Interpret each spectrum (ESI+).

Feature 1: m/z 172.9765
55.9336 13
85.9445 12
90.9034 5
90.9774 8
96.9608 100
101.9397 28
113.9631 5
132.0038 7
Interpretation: Likely inorganic or metal-containing ion. Estimated probability 0.80. tR 5.3 min.

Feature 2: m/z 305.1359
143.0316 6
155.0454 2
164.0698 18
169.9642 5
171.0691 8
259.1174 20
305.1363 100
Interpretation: The ion is C15H22NaO5+. Another ion of the same compound would help confirm this. tR 5.3 min.

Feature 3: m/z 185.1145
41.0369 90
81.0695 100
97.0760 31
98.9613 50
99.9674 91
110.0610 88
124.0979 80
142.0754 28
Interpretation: The ion is C8H18NaO3+. Another ion of the same compound would help confirm this. Some main peaks are unassigned, so the spectrum may be mixed. tR 5.3 min.

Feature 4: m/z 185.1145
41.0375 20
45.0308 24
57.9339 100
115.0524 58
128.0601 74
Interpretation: Tentative composition C8H18NaO3+. tR 5.2 min.

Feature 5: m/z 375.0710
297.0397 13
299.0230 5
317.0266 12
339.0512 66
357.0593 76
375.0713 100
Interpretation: Ion C18H15O9+, likely [M+H]+ of C18H14O9; structure open. A better scan would help confirm this. Estimated probability 0.92. tR 5.1 min.
Annotated peaks: 297.0397 C16H9O6+ loss of C2H6O3; 357.0593 C18H13O8+ loss of H2O

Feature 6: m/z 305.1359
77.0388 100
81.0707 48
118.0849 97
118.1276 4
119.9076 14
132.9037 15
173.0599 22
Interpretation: The ion is C15H22NaO5+. Another ion of the same compound would help confirm this. tR 5.3 min.

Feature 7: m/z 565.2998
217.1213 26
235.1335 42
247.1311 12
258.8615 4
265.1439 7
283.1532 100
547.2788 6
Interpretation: Tentative composition C30H45O10+. Estimated probability 0.61. tR 5.3 min.
Annotated peaks: 217.1213 C14H17O2+; 235.1335 C14H19O3+; 247.1311 C15H19O3+; 265.1439 C15H21O4+; 283.1532 C15H23O5+

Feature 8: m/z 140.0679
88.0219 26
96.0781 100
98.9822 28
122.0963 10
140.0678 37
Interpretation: Tentative composition C5H11NNaO2+. A better scan would help confirm this. Estimated probability 0.88. tR 5.2 min.
Annotated peaks: 96.0781 C4H11NNa+ loss of CO2; 140.0678 precursor

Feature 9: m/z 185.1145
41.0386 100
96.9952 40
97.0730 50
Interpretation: Ion C8H18NaO3+, likely [M+Na]+ of C8H18O3; structure open. Another ion of the same compound would help confirm this. Estimated probability 0.89. tR 5.3 min.
Annotated peaks: 41.0386 C3H5+

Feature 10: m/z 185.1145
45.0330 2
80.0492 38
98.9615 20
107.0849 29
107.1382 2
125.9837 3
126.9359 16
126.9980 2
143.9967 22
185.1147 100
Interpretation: Likely inorganic or metal-containing ion. A better scan would help confirm this. Estimated probability 0.78. tR 5.1 min.

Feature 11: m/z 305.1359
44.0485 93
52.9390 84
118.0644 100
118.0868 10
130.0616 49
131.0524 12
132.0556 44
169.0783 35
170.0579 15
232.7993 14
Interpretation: The ion is C15H22NaO5+. Another ion of the same compound would help confirm this. Some main peaks are unassigned, so the spectrum may be mixed. tR 5.3 min.

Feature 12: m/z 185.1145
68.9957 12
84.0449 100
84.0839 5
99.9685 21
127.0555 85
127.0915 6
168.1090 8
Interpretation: Likely inorganic or metal-containing ion. A better scan would help confirm this. Estimated probability 0.78. tR 5.1 min.

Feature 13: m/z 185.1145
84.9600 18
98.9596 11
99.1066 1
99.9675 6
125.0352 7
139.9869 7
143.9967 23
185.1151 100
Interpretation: Likely inorganic or metal-containing ion. A better scan would help confirm this. Estimated probability 0.78. tR 5.3 min.

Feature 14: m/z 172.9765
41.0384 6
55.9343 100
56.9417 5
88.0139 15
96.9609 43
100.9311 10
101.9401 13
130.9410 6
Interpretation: Likely inorganic or metal-containing ion. Estimated probability 0.80. tR 5.1 min.

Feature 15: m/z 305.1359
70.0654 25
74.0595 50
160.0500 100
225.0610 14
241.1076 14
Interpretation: By mass alone: 74.0595 C3H8NO+, 70.0654 C4H8N+. Possible markers: 70.0654 (proline immonium). No formula scored well. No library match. tR 5.2 min.

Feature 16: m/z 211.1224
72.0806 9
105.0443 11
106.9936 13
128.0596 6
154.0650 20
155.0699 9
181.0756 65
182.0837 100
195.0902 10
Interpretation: [M+H]+ of C14H14N2; best candidate, uncertain: 1-propyl-9H-pyrido[3,4-b]indole, CCCc1nccc2c1[nH]c1ccccc12. Estimated probability 0.64. tR 5.2 min.
Annotated peaks: 72.0806 C4H10N+; 105.0443 C6H5N2+; 154.0650 C11H8N+ loss of C3H7N; 181.0756 C12H9N2+ loss of C2H6; 182.0837 C12H10N2+•; 195.0902 C13H11N2+ loss of CH4
Chance of each structure for C14H14N2 [M+H]+: 1-propyl-9H-pyrido[3,4-b]indole, CCCc1nccc2c1[nH]c1ccccc12, p=64%; other, p=36%

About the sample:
Organism: Aspergillus section Flavi
Acquired on: Agilent Quadrupole Time-of-Flight LC/MS
Preparation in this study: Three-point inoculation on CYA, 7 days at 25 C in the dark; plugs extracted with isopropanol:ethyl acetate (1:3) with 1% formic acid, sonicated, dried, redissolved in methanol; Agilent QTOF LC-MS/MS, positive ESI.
Time: 7 days
Extract: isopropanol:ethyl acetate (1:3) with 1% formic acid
Material: agar culture plugs
Medium: Czapek yeast agar (CYA)
Title: Chemodiversity in Aspergillus section Flavi
